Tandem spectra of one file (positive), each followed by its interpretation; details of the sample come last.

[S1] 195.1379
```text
57.0704/5256 C4H9+
58.0656/3573
89.0598/3320
93.0700/919 C7H9+
95.0857/2188 C7H11+
107.0855/942 C8H11+ (loss of C4H8O2)
109.1013/5860 C8H13+ (loss of C4H6O2)
111.0805/2869 C7H11O+ (loss of C5H8O)
113.9638/2914
125.0963/1700 C8H13O+ (loss of C4H6O)
131.9743/1707
135.0442/10000
136.0476/1969
139.0757/1578 C8H11O2+ (loss of C4H8)
149.1327/3338 C11H17+ (loss of CH2O2)
151.1482/1021 C11H19+ (loss of CO2)
167.1432/2382 C11H19O+ (loss of CO)
195.1383/1313 C12H19O2+ (precursor)
```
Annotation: Ion formula C12H19O2+; adduct and structure open. (p = 0.98). It comes off at 202 s.

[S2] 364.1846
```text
57.0704/165 C4H9+
69.0702/145 C5H9+
83.0494/672 C5H7O+
95.0855/142 C7H11+
99.0441/1093 C5H7O2+
115.0394/623 C5H7O3+
121.1010/150 C9H13+
133.0497/297 C5H9O4+
192.0997/2461 C9H15NNaO2+
205.0944/261 C9H14N2NaO2+
220.0955/864 C10H15NNaO3+
275.1715/271
277.1155/159 C12H18N2NaO4+ (loss of C4H9NO)
286.1786/154
287.1863/144 C15H27O5+ (loss of CN3Na)
290.1728/960
317.1832/1029
364.1842/10000 C16H27N3NaO5+ (precursor)
```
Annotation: Tentative composition C16H27N3NaO5+. (p = 0.63). It comes off at 210 s.

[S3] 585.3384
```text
59.0497/875 C3H7O+
81.0701/1183 C6H9+
84.0444/282
84.0809/704 C5H10N+
99.0442/462 C5H7O2+
102.0915/714 C5H12NO+
115.0392/647 C5H7O3+
123.1169/3032 C9H15+
131.0704/926 C6H11O3+
159.0653/2343 C7H11O4+
176.0920/341
202.1077/977 C9H16NO4+
216.1234/10000 C10H18NO4+
217.1269/391
242.1378/386
324.2162/451 C18H30NO4+
371.2178/1356 C18H31N2O6+
585.3386/1660 C29H49N2O10+ (precursor)
```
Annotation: Tentative composition C29H49N2O10+. (p = 0.58). It comes off at 207 s.

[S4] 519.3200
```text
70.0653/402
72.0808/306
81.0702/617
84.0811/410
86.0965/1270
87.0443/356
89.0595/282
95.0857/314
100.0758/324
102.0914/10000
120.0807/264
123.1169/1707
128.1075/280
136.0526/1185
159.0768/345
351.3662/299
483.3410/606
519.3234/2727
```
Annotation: Low-mass fragments fit 123.1169 C9H15+, 102.0914 C5H12NO+, 86.0965 C5H12N+, 81.0702 C6H9+. Formula candidates: C25H48N2O7P+, score 0.10. It comes off at 207 s.

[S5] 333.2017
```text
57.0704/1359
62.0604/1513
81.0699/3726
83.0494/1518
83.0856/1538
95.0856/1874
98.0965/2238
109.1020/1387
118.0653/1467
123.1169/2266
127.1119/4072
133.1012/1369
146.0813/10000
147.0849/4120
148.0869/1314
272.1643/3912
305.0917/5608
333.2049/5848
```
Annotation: Tentative composition C18H30NaO4+. This scan alone may not settle the call. It comes off at 200 s.

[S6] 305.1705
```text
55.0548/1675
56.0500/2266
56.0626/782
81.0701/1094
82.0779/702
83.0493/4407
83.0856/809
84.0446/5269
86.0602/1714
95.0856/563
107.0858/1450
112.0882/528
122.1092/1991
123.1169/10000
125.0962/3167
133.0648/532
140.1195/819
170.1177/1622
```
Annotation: Formula candidates: C13H25N2O6+, score 0.57. If right, neutral C13H24N2O6, [M+H]+. Under C13H25N2O6+: peaks explained: 170.1177 C9H16NO2+, 133.0648 C9H9O+, 125.0962 C8H13O+, 123.1169 C9H15+, 107.0858 C8H11+, 95.0856 C7H11+, 86.0602 C4H8NO+, 84.0446 C4H6NO+, 83.0856 C6H11+, 83.0493 C5H7O+, 81.0701 C6H9+, 56.0500 C3H6N+, 55.0548 C4H7+. It comes off at 200 s.

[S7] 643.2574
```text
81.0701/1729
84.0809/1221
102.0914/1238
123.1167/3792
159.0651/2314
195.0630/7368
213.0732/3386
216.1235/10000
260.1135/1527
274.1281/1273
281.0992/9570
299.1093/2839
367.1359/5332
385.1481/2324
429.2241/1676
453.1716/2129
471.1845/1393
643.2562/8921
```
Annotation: Low-mass fragments fit 123.1167 C9H15+, 102.0914 C5H12NO+, 84.0809 C5H10N+, 81.0701 C6H9+. It comes off at 210 s.

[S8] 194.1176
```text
57.0703/397 C4H9+
58.0656/1699 C3H8N+
89.0598/313
95.0854/149
107.0490/246 C7H7O+ (loss of C4H9NO)
107.0854/173
109.1012/451 C8H13+ (loss of C3H3NO2)
111.0802/274 C7H11O+ (loss of C4H5NO)
125.0959/173
135.0441/5249 C8H7O2+ (loss of C3H9N)
135.1168/200
136.0476/147
137.0961/167
139.0752/157
149.1325/306
151.1486/130
167.1431/313
194.1176/10000 C11H16NO2+ (precursor)
```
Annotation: Likely formula C11H16NO2 ([M]+, ion C11H16NO2+). (p = 0.81). It comes off at 202 s.
Possible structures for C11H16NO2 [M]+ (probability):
46% (4-carboxyphenyl)methyl-trimethylazanium, C[N+](C)(C)Cc1ccc(C(=O)O)cc1
54% not listed

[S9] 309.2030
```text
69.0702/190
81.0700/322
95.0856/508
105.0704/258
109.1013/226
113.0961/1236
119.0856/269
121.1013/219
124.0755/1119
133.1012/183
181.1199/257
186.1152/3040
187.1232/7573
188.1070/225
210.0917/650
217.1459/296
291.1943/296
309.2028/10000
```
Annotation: Tentative composition C16H30NaO4+. This scan alone may not settle the call. It comes off at 205 s.

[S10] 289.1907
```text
90.9767/265
123.1168/366 C9H15+
136.1116/216
152.1080/253
185.0711/509
199.0864/545
213.1026/652
228.1259/3560 C14H16N2O+•
228.2326/241
229.1331/690 C14H17N2O+ (loss of C3H8O)
242.1419/310
243.1493/779 C15H19N2O+ (loss of C2H6O)
257.1649/7603 C16H21N2O+ (loss of CH4O)
258.1724/4651 C16H22N2O+•
259.1454/421 C15H19N2O2+ (loss of C2H6)
259.1778/550
274.1673/267
289.1909/10000 C17H25N2O2+ (precursor)
```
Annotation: Tentative composition C17H25N2O2+. (p = 0.79). It comes off at 203 s.

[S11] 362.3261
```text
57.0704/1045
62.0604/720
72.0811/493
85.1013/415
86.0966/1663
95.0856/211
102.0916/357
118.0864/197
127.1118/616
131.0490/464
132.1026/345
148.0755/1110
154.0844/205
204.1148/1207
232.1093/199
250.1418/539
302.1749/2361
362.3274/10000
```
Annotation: Low-mass fragments fit 132.1026 C6H14NO2+, 118.0864 C5H12NO2+, 102.0916 C5H12NO+, 95.0856 C7H11+, 86.0966 C5H12N+, 85.1013 C6H13+, 72.0811 C4H10N+, 62.0604 C2H8NO+, 57.0704 C4H9+. Possible markers: 86.0966 (leucine or isoleucine immonium). It comes off at 201 s.

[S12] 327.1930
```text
57.0340/889 C3H5O+
57.0704/1573 C4H9+
71.0859/1370 C5H11+
75.0444/5317 C3H7O2+
83.0858/228
85.1014/1310 C6H13+
89.0600/302
91.0544/218
100.0757/217
112.9999/10000
169.0265/288
215.2010/854
```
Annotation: Tentative composition C19H28NaO3+. This ion alone may not settle the call. (p = 0.87). It comes off at 204 s.

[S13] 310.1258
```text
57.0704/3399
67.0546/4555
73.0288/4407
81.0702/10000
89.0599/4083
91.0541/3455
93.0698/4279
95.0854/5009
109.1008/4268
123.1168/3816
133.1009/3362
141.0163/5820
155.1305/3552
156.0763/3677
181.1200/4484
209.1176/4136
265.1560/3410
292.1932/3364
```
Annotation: Low-mass fragments fit 156.0763 C6H10N3O2+, 133.1009 C10H13+, 123.1168 C9H15+, 109.1008 C8H13+, 95.0854 C7H11+, 93.0698 C7H9+, 91.0541 C7H7+, 89.0599 C4H9O2+, 81.0702 C6H9+, 73.0288 C3H5O2+, 67.0546 C5H7+, 57.0704 C4H9+. Possible markers: 91.0541 (benzyl or tropylium), 89.0599 (polyethylene glycol unit). It comes off at 203 s.

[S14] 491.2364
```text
57.0702/206 C4H9+
59.0496/671 C3H7O+
70.0654/215 C4H8N+
86.0965/654 C5H12N+
87.0441/461 C4H7O2+
89.0597/1063 C4H9O2+
101.0596/231 C5H9O2+
133.0650/216 C9H9O+
133.0862/609 C6H13O3+
159.0766/1625 C6H11N2O3+
181.0583/1693 C6H10N2NaO3+
253.0791/270 C9H14N2NaO5+
333.1660/1278
379.1122/901 C15H20N2NaO8+
406.1688/220
435.1758/576 C19H28N2NaO8+ (loss of C4H8)
445.2307/844 C22H34N2NaO6+ (loss of CH2O2)
491.2362/10000 C23H36N2NaO8+ (precursor)
```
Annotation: Tentative composition C23H36N2NaO8+. (p = 0.74). It comes off at 204 s.

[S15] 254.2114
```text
57.0703/1384 C4H9+
69.0703/985 C5H9+
81.0700/1146 C6H9+
87.0441/1483 C4H7O2+
95.0856/1377 C7H11+
107.0856/10000 C8H11+
109.1013/1559 C8H13+
121.1013/1242 C9H13+
135.0805/6592 C9H11O+
163.0756/5186
167.1068/4019 C10H15O2+ (loss of C5H13N)
177.0908/1122
193.1224/2576
194.1260/1295
195.1014/1501
195.1381/1801 C12H19O2+ (loss of C3H9N)
208.2062/1015 C14H26N+ (loss of CH2O2)
254.2134/2145 C15H28NO2+ (precursor)
```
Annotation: Likely formula C15H24O2 ([M+NH4]+, ion C15H28NO2+). (p = 0.77). It comes off at 210 s.

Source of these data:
Source given for the study: environmental samples
Mass spectrometer: Q Exactive
Preparation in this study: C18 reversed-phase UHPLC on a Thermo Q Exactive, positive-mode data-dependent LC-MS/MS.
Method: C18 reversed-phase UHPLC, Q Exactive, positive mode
Title: EMP 500 Metabolomics
